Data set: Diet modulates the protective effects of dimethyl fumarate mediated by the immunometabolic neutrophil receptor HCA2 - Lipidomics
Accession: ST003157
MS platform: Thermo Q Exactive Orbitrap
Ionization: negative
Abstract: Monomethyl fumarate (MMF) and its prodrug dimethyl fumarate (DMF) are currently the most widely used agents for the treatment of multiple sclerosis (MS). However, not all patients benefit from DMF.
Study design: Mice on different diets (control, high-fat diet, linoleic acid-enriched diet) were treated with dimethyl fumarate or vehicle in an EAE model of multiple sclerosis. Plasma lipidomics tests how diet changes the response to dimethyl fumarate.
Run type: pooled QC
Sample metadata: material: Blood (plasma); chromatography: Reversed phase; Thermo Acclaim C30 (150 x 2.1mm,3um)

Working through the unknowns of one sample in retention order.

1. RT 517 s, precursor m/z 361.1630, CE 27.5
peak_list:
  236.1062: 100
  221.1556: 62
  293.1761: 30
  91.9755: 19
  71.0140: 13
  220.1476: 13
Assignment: Ion C18H26NaO6-, likely [M-H+HCOONa]- of C17H26O4; structure open. Another ion of the same compound would help confirm this. (p = 0.83)

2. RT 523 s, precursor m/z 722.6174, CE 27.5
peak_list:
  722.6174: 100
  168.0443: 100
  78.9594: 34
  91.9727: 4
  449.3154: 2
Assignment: Candidate ion formulas, none certain: C39H85N3O6P- (62% of fragment height). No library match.

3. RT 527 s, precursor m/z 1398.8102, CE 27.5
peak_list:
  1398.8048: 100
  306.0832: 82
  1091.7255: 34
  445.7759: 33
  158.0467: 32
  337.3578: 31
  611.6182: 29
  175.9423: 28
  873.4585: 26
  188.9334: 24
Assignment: Best ion formula, uncertain: C67H120N3O27-. (p = 0.59).
Ranked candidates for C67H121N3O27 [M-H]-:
CCCCCCCCCCCCCC=CC(O)C(COC1OC(CO)C(OC2OC(CO)C(OC3OC(CO)C(O)C(O)C3NC(C)=O)C(OC3(C(=O)O)CC(O)C(NC(=O)CO)C(C(O)C(O)CO)O3)C2O)C(O)C1O)NC(=O)CCCCCCCCCCCCCCCCC (0.22)
something else (0.78)

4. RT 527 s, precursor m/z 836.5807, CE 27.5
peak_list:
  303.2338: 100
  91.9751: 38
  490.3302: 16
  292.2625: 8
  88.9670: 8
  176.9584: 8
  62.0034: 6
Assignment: Ion C47H83NO9P-, likely [M+HCOO]- of C46H82NO7P; structure open. (p = 0.82)

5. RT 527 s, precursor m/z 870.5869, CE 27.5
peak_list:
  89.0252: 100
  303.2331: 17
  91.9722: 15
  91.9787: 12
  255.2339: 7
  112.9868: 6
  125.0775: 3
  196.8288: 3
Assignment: Best ion formula, uncertain: C47H85NO11P-. Another ion of the same compound would help confirm this. (p = 0.79)

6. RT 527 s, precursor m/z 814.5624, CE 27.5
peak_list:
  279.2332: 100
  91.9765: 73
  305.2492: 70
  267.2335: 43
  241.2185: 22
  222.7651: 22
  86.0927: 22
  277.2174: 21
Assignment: Ion C44H81NO10P-, likely [M+HCOO]- of C43H80NO8P; structure open. (p = 0.87)

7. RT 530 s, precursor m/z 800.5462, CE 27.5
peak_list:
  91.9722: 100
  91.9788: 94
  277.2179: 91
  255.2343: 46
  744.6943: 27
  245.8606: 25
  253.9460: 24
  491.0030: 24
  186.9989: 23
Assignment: Best ion formula, uncertain: C43H79NO10P-. Much of the strong signal is not assigned to this ion.

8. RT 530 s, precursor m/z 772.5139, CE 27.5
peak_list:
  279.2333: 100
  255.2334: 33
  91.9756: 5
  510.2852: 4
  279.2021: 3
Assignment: Ion C41H75NO10P-, likely [M-H]- of C41H76NO10P; structure open. (p = 0.82).
Ranked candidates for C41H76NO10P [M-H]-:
CCCCCC=CCC=CCCCCCCCC(=O)OC(COC(=O)CCCCCCCCCCCCCCC)COP(=O)(O)OCCNCC(=O)O (0.15)
something else (0.85)

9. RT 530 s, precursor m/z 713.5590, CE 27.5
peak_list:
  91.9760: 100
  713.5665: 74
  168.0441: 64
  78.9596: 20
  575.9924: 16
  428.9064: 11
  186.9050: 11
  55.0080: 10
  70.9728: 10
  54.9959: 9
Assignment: Best ion formula, uncertain: C40H78N2O6P-.

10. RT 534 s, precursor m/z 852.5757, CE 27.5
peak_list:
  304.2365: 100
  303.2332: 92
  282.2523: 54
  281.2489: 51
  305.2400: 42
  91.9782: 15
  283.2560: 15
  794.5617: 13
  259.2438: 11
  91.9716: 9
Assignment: Composition C47H83NO10P-; not identified further.

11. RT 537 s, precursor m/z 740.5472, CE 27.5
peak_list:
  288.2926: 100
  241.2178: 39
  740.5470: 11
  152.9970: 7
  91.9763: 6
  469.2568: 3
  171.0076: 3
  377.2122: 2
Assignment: Candidate ion formulas, none certain: C38H79NO10P- (100% of fragment height). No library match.

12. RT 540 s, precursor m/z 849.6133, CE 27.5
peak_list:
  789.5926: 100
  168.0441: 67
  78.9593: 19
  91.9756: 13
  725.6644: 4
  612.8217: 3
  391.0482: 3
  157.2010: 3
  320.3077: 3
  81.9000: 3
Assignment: Losses from the precursor: C2H4O2 to 789.5926. Probably SM 42:6;O2, C47H85N2O6P, as [M+HCOO]-. (p = 0.72)

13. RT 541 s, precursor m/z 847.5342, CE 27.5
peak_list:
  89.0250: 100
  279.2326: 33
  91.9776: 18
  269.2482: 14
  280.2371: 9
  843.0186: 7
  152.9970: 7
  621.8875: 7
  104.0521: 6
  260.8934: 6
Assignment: Best ion formula, uncertain: C44H80O13P-. (p = 0.66)

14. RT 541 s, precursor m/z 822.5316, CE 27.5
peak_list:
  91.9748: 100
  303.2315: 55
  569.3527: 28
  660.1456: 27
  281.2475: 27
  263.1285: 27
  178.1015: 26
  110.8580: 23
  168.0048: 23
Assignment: Probably PS 39:5, C45H78NO10P, as [M-H]-. A better scan would help confirm this. (p = 0.80)

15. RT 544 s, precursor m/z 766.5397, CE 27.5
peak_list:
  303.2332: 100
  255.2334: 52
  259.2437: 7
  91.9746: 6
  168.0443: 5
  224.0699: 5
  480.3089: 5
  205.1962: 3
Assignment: [M-H]- of C43H78NO8P; a weak lead is CCC=CCC=CCC=CCC=CCCCCCCC(=O)OCC(COP(=O)(O)OCCN(C)C)OC(=O)CCCCCCCCCCCCCCC or something close to it. Likely class: Glycerophospholipids. (p = 0.53).
Ranked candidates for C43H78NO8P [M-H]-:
CCCCCC=CCC=CCC=CCC=CCCCC(=O)OC(COC(=O)CCCCCCCCCCCCCCC)COP(=O)(O)OCCN(C)C (0.17)
CCC=CCC=CCC=CCC=CCCCCCCC(=O)OCC(COP(=O)(O)OCCN(C)C)OC(=O)CCCCCCCCCCCCCCC (0.06)
something else (0.77)

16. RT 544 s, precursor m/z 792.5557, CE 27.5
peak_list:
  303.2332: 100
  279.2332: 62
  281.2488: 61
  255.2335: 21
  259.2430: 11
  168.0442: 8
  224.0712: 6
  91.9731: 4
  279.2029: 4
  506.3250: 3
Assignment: [M-H]- of C45H80NO8P; a weak lead is PE-NMe2(20:4(8Z,11Z,14Z,17Z)/18:1(11Z)), CCC=CCC=CCC=CCC=CCCCCCCC(=O)OCC(COP(=O)(O)OCCN(C)C)OC(=O)CCCCCCCCCC=CCCCCCC or something close to it. Likely class: Glycerophospholipids. (p = 0.52).
Ranked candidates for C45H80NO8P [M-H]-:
PE-NMe2(20:4(8Z,11Z,14Z,17Z)/18:1(11Z)), CCC=CCC=CCC=CCC=CCCCCCCC(=O)OCC(COP(=O)(O)OCCN(C)C)OC(=O)CCCCCCCCCC=CCCCCCC (0.10)
PE-NMe2(18:1(11Z)/20:4(8Z,11Z,14Z,17Z)), CCC=CCC=CCC=CCC=CCCCCCCC(=O)OC(COC(=O)CCCCCCCCCC=CCCCCCC)COP(=O)(O)OCCN(C)C (0.08)
something else (0.82)

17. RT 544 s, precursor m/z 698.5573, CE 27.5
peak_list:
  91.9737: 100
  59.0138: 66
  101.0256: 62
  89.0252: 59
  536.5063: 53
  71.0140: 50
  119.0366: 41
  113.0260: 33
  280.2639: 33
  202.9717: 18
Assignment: Losses from the precursor: C6H10O5 to 536.5063. Composition C40H76NO8-; not identified further. Likely class: Sphingolipids. (p = 0.96)

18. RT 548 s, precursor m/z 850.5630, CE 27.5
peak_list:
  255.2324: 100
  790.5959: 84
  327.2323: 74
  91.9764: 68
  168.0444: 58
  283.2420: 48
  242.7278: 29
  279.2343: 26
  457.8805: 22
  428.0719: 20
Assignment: Probably PC 38:6, C46H80NO8P, as [M+HCOO]-. (p = 0.79)

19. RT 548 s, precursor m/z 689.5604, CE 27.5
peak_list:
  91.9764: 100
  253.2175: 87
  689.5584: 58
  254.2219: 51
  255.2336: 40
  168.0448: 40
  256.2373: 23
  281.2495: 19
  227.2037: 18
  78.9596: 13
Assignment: Best ion formula, uncertain: C38H78N2O6P-. Another ion of the same compound would help confirm this. (p = 0.86)

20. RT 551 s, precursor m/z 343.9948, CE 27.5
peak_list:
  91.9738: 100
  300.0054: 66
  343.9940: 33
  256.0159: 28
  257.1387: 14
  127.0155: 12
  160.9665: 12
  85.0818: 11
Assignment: Losses from the precursor: CO2 to 300.0054. Best ion formula, uncertain: C14H6ClF3NO4-. A better scan would help confirm this. Much of the strong signal is not assigned to this ion.

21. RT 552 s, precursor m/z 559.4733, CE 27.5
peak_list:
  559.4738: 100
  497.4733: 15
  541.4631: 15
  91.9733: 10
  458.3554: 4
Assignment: Losses from the precursor: H2O to 541.4631. [M-H]- of C36H64O4; a weak lead is CCCCCC=CC1C(CCCCC)C=CC(CCCCCCCCC(=O)O)C1CCCCCCCCC(=O)O or something close to it. (p = 0.52).
Ranked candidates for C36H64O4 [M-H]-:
CCCCCCC1C=CC(CCCCCCCC(=O)O)C(C=CCCCCCCCC(=O)O)C1CCCCCC (0.12)
CCCCCC1C=CC(CCCCCCCCC(=O)O)C(C=CCCCCCCCCC(=O)O)C1CCCCC (0.10)
CCCCCC=CCC1C(CCCCCC)C=CC(CCCCCCCC(=O)O)C1CCCCCCCC(=O)O (0.08)
CCCCCC=CC1C(CCCCC)C=CC(CCCCCCCCC(=O)O)C1CCCCCCCCC(=O)O (0.05)
something else (0.65)

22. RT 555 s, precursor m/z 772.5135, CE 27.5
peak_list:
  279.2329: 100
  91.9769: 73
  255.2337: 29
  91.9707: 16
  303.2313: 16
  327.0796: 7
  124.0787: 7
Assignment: Best ion formula, uncertain: C41H75NO10P-. A better scan would help confirm this. (p = 0.70)

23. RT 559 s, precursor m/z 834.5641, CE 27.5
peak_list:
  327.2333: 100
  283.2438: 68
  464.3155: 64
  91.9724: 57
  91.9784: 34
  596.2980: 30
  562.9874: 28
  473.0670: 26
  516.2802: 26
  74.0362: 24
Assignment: Ion C47H81NO9P-, likely [M+HCOO]- of C46H80NO7P; structure open. Likely class: Glycerophospholipids. (p = 0.77)

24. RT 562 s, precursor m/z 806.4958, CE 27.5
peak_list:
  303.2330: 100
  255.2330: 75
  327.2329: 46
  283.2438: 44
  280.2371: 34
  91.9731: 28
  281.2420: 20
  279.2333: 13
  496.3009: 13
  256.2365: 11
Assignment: Best ion formula, uncertain: C42H74NNaO10P-. The spectrum may be mixed.

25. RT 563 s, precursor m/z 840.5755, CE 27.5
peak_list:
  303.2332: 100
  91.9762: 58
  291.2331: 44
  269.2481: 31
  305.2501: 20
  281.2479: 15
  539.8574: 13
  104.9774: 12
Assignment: Ion C46H83NO10P-, likely [M+HCOO]- of C45H82NO8P; structure open. Likely class: Glycerophospholipids. (p = 0.89)

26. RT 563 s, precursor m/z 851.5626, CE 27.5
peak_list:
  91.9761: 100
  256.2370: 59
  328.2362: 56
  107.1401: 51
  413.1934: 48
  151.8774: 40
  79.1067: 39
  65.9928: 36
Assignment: Best ion formula, uncertain: C47H81NO10P-. The selected precursor is its M+1 isotope peak.

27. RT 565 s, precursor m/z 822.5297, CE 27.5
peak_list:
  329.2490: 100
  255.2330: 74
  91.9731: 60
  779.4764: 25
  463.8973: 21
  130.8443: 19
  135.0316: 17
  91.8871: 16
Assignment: Tentatively the lipid PE 40:6;O2 (C45H78NO10P, [M-H]-). (p = 0.59)

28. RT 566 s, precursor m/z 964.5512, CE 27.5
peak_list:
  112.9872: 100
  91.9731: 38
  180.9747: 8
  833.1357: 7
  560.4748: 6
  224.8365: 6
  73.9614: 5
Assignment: Best ion formula, uncertain: C49H82F3NO12P-. Another ion of the same compound would help confirm this. (p = 0.80)

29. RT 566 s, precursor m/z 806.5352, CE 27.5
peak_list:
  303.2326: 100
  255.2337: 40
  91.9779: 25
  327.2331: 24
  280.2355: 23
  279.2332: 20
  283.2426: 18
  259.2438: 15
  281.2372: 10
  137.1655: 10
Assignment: Ion C45H77NO9P-, likely [M-H]- of C45H78NO9P; structure open. A better scan would help confirm this. (p = 0.73).
Ranked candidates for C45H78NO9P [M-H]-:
CCC=CCC=CCC=CCC=CCCCCCCC(=O)OCC(COP(=O)(O)OCCNC(=O)CCCCCCCCCC=CCCCCCC)OC(C)=O (0.07)
CCCCCC=CCC=CCC=CCC=CCCCC(=O)OC(COC(C)=O)COP(=O)(O)OCCNC(=O)CCCCCCCCCC=CCCCCCC (0.04)
CCC=CCC=CCC=CCC=CCCCCCCC(=O)OCC(COP(=O)(O)OCCNC(=O)CCCCC)OC(=O)CCCCCCCC=CCCCC (0.04)
something else (0.85)

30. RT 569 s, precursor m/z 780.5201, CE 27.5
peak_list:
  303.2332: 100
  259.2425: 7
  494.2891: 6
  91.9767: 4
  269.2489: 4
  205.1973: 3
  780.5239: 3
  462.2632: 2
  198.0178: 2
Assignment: Best ion formula, uncertain: C43H75NO9P-. (p = 0.66).
Ranked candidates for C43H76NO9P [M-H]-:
CCCCCC=CCC=CCC=CCC=CCCCC(=O)OC(COC(C)=O)COP(=O)(O)OCCNC(=O)CCCCCCCCCCCCCCC (0.21)
CCCCCC=CCC=CCC=CCC=CCCCC(=O)OCC(COP(=O)(O)OCCNC(=O)CCCCCCCCCCCCCCC)OC(C)=O (0.08)
something else (0.71)

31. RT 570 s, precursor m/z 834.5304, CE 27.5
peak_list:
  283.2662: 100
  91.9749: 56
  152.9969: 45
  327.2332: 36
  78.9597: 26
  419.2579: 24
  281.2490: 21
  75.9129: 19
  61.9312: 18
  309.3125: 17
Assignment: Formula: undetermined. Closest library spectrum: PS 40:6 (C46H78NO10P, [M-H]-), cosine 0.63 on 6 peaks; too weak to name it. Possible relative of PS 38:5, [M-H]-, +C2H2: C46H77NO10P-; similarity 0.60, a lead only.

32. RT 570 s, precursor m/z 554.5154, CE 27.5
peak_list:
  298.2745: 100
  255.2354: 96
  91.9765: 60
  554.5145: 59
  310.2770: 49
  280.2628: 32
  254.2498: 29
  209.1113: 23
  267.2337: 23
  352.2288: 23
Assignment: Best ion formula, uncertain: C34H68NO4-. Another ion of the same compound would help confirm this. (p = 0.78)

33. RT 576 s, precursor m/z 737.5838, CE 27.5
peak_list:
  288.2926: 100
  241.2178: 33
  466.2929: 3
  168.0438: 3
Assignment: Candidate ion formulas, none certain: C39H82N2O8P- (95% of fragment height). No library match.

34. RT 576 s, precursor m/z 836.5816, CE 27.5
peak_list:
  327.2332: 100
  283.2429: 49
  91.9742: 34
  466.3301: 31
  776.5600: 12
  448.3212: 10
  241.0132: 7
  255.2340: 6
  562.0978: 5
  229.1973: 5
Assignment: Losses from the precursor: C2H4O2 to 776.5600. Probably PC O-38:6, C46H82NO7P, as [M+HCOO]-. (p = 0.75)
